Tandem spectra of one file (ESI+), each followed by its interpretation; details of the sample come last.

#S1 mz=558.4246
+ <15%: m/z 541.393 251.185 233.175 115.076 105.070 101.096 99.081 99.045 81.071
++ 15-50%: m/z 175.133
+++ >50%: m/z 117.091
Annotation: [M+NH4]+ of C27H56O10; best candidate, uncertain: PPG (9), CC(O)COC(C)COC(C)COC(C)COC(C)COC(C)COC(C)COC(C)COC(C)CO. Likely class: Organooxygen compounds. RT = 4.7 min.
Peaks: 115.076 = C6H11O2+ | 117.091 = C6H13O2+ | 175.133 = C9H19O3+ | 233.175 = C12H25O4+
Candidates for C27H56O10 [M+NH4]+, with the chance of each: 55% PPG (9), CC(O)COC(C)COC(C)COC(C)COC(C)COC(C)COC(C)COC(C)COC(C)CO | 45% none of these

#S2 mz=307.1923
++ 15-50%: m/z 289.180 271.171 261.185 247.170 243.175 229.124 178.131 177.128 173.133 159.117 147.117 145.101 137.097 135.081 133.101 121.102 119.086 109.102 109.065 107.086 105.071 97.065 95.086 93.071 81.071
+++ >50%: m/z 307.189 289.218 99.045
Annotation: Low-mass fragments fit 173.133 C13H17+, 159.117 C12H15+, 147.117 C11H15+, 145.101 C11H13+, 137.097 C9H13O+, 135.081 C9H11O+, 133.101 C10H13+, 121.102 C9H13+, 119.086 C9H11+, 109.102 C8H13+, 109.065 C7H9O+, 107.086 C8H11+, 105.071 C8H9+, 99.045 C5H7O2+, 97.065 C6H9O+, 95.086 C7H11+, 93.071 C7H9+, 81.071 C6H9+. RT = 4.9 min

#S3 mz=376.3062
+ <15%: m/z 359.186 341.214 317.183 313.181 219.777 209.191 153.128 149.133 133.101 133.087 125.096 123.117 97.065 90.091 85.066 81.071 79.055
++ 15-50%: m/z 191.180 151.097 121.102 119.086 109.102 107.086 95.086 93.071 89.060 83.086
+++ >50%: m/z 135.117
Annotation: Ion C20H42NO5+, likely [M+NH4]+ of C20H38O5; structure open. RT = 5.3 min.
Peaks: 79.055 = C6H7+ | 81.071 = C6H9+ | 83.086 = C6H11+ | 85.066 = C5H9O+ | 93.071 = C7H9+ | 95.086 = C7H11+ | 97.065 = C6H9O+ | 107.086 = C8H11+ | 109.102 = C8H13+ | 119.086 = C9H11+ | 121.102 = C9H13+ | 123.117 = C9H15+ | 125.096 = C8H13O+ | 133.101 = C10H13+ | 135.117 = C10H15+ | 149.133 = C11H17+ | 151.097 = C6H15O4+ | 153.128 = C10H17O+ | 191.180 = C14H23+

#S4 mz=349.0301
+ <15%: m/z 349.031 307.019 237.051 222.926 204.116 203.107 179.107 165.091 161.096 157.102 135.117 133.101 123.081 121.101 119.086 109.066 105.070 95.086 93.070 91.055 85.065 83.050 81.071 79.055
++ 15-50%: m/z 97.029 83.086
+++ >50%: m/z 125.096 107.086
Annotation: Candidate ion formulas, none certain: C14H14BrN4O2+, score 0.21. Low-mass fragments fit 133.101 C10H13+, 125.096 C8H13O+, 121.101 C9H13+, 119.086 C9H11+, 109.066 C7H9O+, 107.086 C8H11+, 105.070 C8H9+, 97.029 C5H5O2+, 95.086 C7H11+, 93.070 C7H9+, 91.055 C7H7+, 83.086 C6H11+, 83.050 C5H7O+, 81.071 C6H9+, 79.055 C6H7+. RT = 5.3 min

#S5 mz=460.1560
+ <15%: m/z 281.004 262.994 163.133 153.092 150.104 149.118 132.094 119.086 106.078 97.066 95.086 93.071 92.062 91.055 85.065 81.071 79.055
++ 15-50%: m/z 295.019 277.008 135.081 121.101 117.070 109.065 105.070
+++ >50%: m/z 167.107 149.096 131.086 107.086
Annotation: Candidate ion formulas, none certain: C18H26N3O11+, score 0.47. Low-mass fragments fit 149.118 C7H17O3+, 131.086 C10H11+, 121.101 C9H13+, 119.086 C9H11+, 117.070 C9H9+, 109.065 C7H9O+, 107.086 C8H11+, 105.070 C8H9+, 93.071 C7H9+, 91.055 C7H7+, 85.065 C5H9O+, 79.055 C6H7+. RT = 5.9 min

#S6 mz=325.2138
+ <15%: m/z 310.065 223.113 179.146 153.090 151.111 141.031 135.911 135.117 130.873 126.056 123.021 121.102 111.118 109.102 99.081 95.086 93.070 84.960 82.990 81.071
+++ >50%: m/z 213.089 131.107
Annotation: Ion formula probably C15H34O5P+. RT = 5.8 min.
Peaks: 81.071 = C6H9+ | 82.990 = H4O3P+ | 93.070 = C7H9+ | 95.086 = C7H11+ | 99.081 = C6H11O+ | 109.102 = C8H13+ | 111.118 = C8H15+ | 121.102 = C9H13+ | 123.021 = C3H8O3P+ | 131.107 = C7H15O2+ | 135.117 = C10H15+ | 151.111 = C10H15O+ | 213.089 = C7H18O5P+

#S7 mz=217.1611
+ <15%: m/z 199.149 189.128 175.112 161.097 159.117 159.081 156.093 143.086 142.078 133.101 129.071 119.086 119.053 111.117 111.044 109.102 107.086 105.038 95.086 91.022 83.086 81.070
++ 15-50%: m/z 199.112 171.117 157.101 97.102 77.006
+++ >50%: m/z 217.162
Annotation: Ion C12H25OS+, likely [M+H]+ of C12H24OS; structure open. RT = 5.1 min

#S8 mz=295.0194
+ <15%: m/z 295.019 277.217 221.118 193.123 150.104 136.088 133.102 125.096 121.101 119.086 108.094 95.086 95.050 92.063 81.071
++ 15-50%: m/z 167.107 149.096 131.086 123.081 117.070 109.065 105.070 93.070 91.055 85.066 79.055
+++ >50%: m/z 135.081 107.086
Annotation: Candidate ion formulas, none certain: C14H12ClO3S+, score 0.11. Low-mass fragments fit 93.070 C7H9+, 91.055 C7H7+, 85.066 C5H9O+, 81.071 C6H9+, 79.055 C6H7+. Possible markers: 91.055 (benzyl or tropylium). RT = 5.6 min

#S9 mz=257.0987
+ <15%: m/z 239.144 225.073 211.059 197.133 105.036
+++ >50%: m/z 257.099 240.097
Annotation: Ion C16H17OS+, likely [M+H]+ of C16H16OS; structure open. A better scan would help confirm this. RT = 5.4 min.
Peaks: 225.073 = C15H13S+ | 240.097 = C16H16S+• | 257.099 = C16H17OS+ precursor

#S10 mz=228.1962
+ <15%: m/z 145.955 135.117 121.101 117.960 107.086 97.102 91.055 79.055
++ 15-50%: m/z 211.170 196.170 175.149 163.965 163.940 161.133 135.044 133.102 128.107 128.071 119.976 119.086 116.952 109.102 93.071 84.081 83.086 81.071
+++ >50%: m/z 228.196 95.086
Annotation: Ion C13H26NO2+, likely [M+H]+ of C13H25NO2; structure open. RT = 4.8 min.
Peaks: 79.055 = C6H7+ | 81.071 = C6H9+ | 83.086 = C6H11+ | 84.081 = C5H10N+ | 91.055 = C7H7+ | 93.071 = C7H9+ | 95.086 = C7H11+ | 97.102 = C7H13+ | 107.086 = C8H11+ | 109.102 = C8H13+ | 119.086 = C9H11+ | 121.101 = C9H13+ | 128.071 = C6H10NO2+ | 128.107 = C7H14NO+ | 133.102 = C10H13+ | 135.117 = C10H15+ | 161.133 = C12H17+ | 175.149 = C13H19+ | 196.170 = C12H22NO+ | 211.170 = C13H23O2+ | 228.196 = C13H26NO2+ precursor

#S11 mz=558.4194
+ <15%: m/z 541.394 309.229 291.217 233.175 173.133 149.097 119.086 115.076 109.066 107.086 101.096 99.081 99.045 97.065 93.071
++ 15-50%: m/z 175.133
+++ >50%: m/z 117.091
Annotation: [M+NH4]+ of C27H56O10; best candidate, uncertain: PPG (9), CC(O)COC(C)COC(C)COC(C)COC(C)COC(C)COC(C)COC(C)COC(C)CO. Likely class: Organooxygen compounds. RT = 4.7 min.
Peaks: 115.076 = C6H11O2+ | 117.091 = C6H13O2+ | 175.133 = C9H19O3+ | 233.175 = C12H25O4+
Candidates for C27H56O10 [M+NH4]+, with the chance of each: 55% PPG (9), CC(O)COC(C)COC(C)COC(C)COC(C)COC(C)COC(C)COC(C)COC(C)CO | 45% none of these

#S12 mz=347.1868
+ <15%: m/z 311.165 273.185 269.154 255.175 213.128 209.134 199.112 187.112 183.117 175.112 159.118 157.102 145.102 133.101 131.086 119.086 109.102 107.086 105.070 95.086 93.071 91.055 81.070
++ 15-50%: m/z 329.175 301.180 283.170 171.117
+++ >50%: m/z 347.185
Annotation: Ion formula probably C20H27O5+. RT = 4.4 min.
Peaks: 81.070 = C6H9+ | 91.055 = C7H7+ | 93.071 = C7H9+ | 95.086 = C7H11+ | 105.070 = C8H9+ | 107.086 = C8H11+ | 109.102 = C8H13+ | 119.086 = C9H11+ | 131.086 = C10H11+ | 133.101 = C10H13+ | 145.102 = C11H13+ | 157.102 = C12H13+ | 159.118 = C12H15+ | 171.117 = C13H15+ | 175.112 = C12H15O+ | 183.117 = C14H15+ | 187.112 = C13H15O+ | 199.112 = C14H15O+ | 209.134 = C16H17+ | 213.128 = C15H17O+ | 255.175 = C18H23O+ | 269.154 = C18H21O2+ | 273.185 = C18H25O2+ | 283.170 = C19H23O2+ | 301.180 = C19H25O3+ | 311.165 = C20H23O3+ | 329.175 = C20H25O4+ | 347.185 = C20H27O5+ precursor

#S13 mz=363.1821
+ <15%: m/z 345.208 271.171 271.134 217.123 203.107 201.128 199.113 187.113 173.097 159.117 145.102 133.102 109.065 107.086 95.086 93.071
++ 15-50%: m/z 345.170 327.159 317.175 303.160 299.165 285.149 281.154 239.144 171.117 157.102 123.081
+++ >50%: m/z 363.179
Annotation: Low-mass fragments fit 171.117 C13H15+, 159.117 C12H15+, 157.102 C12H13+, 145.102 C11H13+, 133.102 C10H13+, 123.081 C8H11O+, 109.065 C7H9O+, 107.086 C8H11+, 95.086 C7H11+, 93.071 C7H9+. RT = 4.4 min

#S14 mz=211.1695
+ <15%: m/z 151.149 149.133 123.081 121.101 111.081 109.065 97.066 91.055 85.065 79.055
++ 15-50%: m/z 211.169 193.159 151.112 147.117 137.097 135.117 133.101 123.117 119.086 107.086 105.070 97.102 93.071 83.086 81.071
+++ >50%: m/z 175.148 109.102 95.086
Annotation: Probably FA 13:1;O, C13H24O3, as [M+H-H2O]+. RT = 5.1 min.
Peaks: 79.055 = C6H7+ | 81.071 = C6H9+ | 83.086 = C6H11+ | 85.065 = C5H9O+ | 91.055 = C7H7+ | 93.071 = C7H9+ | 95.086 = C7H11+ | 97.066 = C6H9O+ | 97.102 = C7H13+ | 105.070 = C8H9+ | 107.086 = C8H11+ | 109.065 = C7H9O+ | 109.102 = C8H13+ | 111.081 = C7H11O+ | 121.101 = C9H13+ | 123.081 = C8H11O+ | 123.117 = C9H15+ | 133.101 = C10H13+ | 135.117 = C10H15+ | 137.097 = C9H13O+ | 147.117 = C11H15+ | 149.133 = C11H17+ | 151.112 = C10H15O+ | 151.149 = C11H19+ | 175.148 = C13H19+ | 193.159 = C13H21O+ | 211.169 = C13H23O2+ precursor

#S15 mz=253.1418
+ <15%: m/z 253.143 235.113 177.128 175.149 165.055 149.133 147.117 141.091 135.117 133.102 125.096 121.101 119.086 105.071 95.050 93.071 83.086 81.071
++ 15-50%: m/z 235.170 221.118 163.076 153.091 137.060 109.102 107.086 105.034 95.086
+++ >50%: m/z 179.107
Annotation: Ion formula probably C12H22NaO4+. A better scan would help confirm this. RT = 5.3 min.
Peaks: 81.071 = C6H9+ | 83.086 = C6H11+ | 93.071 = C7H9+ | 95.050 = C6H7O+ | 95.086 = C7H11+ | 105.034 = C7H5O+ | 105.071 = C8H9+ | 107.086 = C8H11+ | 109.102 = C8H13+ | 119.086 = C9H11+ | 121.101 = C9H13+ | 125.096 = C8H13O+ | 133.102 = C10H13+ | 135.117 = C10H15+ | 137.060 = C8H9O2+ | 141.091 = C8H13O2+ | 147.117 = C11H15+ | 149.133 = C11H17+ | 153.091 = C9H13O2+ | 177.128 = C12H17O+ | 179.107 = C11H15O2+ | 253.143 = C12H22NaO4+ precursor

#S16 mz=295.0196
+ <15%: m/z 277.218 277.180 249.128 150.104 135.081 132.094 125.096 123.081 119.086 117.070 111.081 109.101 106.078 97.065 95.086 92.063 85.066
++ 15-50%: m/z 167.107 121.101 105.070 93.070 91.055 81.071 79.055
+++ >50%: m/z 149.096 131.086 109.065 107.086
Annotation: Low-mass fragments fit 93.070 C7H9+, 91.055 C7H7+, 85.066 C5H9O+, 81.071 C6H9+, 79.055 C6H7+. Possible markers: 91.055 (benzyl or tropylium). RT = 5.2 min

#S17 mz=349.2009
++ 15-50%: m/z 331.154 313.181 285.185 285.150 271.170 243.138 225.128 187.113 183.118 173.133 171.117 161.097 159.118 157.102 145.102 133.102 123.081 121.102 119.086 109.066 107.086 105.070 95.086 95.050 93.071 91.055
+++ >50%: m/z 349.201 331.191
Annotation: Ion C20H29O5+, likely [M+H]+ of C20H28O5; structure open. RT = 4.5 min.
Peaks: 91.055 = C7H7+ | 93.071 = C7H9+ | 95.050 = C6H7O+ | 95.086 = C7H11+ | 105.070 = C8H9+ | 107.086 = C8H11+ | 109.066 = C7H9O+ | 119.086 = C9H11+ | 121.102 = C9H13+ | 123.081 = C8H11O+ | 133.102 = C10H13+ | 145.102 = C11H13+ | 157.102 = C12H13+ | 159.118 = C12H15+ | 161.097 = C11H13O+ | 171.117 = C13H15+ | 173.133 = C13H17+ | 183.118 = C14H15+ | 187.113 = C13H15O+ | 243.138 = C16H19O2+ | 271.170 = C18H23O2+ | 285.150 = C18H21O3+ | 285.185 = C19H25O2+ | 313.181 = C20H25O3+ | 331.191 = C20H27O4+ | 349.201 = C20H29O5+ precursor

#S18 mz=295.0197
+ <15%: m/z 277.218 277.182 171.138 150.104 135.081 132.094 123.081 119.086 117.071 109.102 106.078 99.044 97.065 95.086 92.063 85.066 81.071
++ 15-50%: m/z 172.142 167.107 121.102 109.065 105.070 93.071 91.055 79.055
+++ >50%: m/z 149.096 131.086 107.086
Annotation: Low-mass fragments fit 93.071 C7H9+, 91.055 C7H7+, 85.066 C5H9O+, 81.071 C6H9+, 79.055 C6H7+. Possible markers: 91.055 (benzyl or tropylium). RT = 5.0 min

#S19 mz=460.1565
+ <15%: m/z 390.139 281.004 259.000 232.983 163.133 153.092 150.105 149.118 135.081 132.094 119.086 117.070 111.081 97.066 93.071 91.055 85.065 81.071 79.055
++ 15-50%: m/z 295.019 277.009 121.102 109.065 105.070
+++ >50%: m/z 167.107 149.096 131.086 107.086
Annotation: Candidate ion formulas, none certain: C18H26N3O11+, score 0.62. Top candidate: [M+H]+ of C18H25N3O11. Assuming C18H26N3O11+: main product ions: 167.107 C10H15O2+, 153.092 C9H13O2+, 149.118 C7H17O3+, 149.096 C10H13O+, 135.081 C9H11O+, 131.086 C10H11+, 121.102 C9H13+, 119.086 C9H11+, 117.070 C9H9+, 109.065 C7H9O+, 107.086 C8H11+, 105.070 C8H9+, 97.066 C6H9O+, 93.071 C7H9+, 91.055 C7H7+, 81.071 C6H9+, 79.055 C6H7+. RT = 5.8 min

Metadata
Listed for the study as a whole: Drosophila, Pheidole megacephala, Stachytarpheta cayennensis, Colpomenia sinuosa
MS platform: Q Exactive
Run details: latitude and longitude as deposited: 21.64 N, 158.07 W; extract: methanol (100%); material: seawater dissolved organic matter; method: C18 reverse phase, positive mode, Q Exactive
Title: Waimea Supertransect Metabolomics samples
